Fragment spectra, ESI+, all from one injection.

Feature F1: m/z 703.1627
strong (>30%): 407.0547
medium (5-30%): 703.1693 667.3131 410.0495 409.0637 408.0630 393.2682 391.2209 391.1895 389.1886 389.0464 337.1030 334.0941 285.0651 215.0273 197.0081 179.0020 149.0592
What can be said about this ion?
Ranked ion formulas (unconfirmed): C23H37N4O17P2+ (score 0.22, explains 97%). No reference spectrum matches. Retention 5.4 min.

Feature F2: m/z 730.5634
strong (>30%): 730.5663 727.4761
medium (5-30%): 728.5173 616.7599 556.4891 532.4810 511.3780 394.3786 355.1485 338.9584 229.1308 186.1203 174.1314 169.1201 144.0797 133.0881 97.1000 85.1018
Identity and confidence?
Low-mass fragments fit 85.1018 C6H13+. No formula scored well. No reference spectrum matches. Retention 7.5 min.

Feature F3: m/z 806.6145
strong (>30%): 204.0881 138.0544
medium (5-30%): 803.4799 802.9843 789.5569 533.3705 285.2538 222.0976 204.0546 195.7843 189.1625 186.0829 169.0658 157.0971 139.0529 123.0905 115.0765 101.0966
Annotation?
Low-mass fragments fit 157.0971 C7H13N2O2+, 101.0966 C6H13O+. No formula scored well. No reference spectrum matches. Retention 7.9 min.

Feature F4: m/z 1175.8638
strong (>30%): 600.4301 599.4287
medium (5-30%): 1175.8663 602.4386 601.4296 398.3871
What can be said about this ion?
Tentative composition C70H120NaO12+. Much of the strong signal is not assigned to this ion. Retention 8.3 min.

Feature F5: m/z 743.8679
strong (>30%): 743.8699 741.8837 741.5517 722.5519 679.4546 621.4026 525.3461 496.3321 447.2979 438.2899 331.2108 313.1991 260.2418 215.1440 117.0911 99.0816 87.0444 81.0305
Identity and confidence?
Low-mass fragments fit 117.0911 C6H13O2+, 87.0444 C4H7O2+. No formula scored well. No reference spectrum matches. Retention 8.7 min.

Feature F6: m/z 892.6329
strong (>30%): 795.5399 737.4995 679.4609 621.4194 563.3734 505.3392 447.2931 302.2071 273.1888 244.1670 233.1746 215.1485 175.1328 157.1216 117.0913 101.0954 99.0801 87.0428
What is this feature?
Low-mass fragments fit 117.0913 C6H13O2+. No formula scored well. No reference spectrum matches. Retention 9.4 min.

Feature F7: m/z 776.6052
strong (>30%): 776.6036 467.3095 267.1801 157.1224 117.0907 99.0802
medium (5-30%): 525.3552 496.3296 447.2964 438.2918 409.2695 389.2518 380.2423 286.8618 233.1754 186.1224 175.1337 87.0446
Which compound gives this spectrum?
Low-mass fragments fit 157.1224 C9H17O2+, 87.0446 C4H7O2+. No formula scored well. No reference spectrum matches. Retention 9.8 min.

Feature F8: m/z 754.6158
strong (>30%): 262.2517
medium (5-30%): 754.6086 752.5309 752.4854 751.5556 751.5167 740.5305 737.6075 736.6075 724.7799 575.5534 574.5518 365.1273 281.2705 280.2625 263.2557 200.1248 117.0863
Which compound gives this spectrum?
A weak lead: HexCer 38:2;O2, C44H83NO8, [M+H]+. Estimated probability 0.61. Retention 9.8 min.
Peak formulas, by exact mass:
  262.2517: C18H32N+
  280.2625: C18H34NO+
  575.5534: C42H71+ (loss of C2H13NO8)
  736.6075: C44H82NO7+ (loss of H2O)

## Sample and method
Organism: Homo sapiens
Instrument: maXis
Material: feces
Data set: Danone fermentation study
Keywords: fecal, fermentation, fermented foods
MassIVE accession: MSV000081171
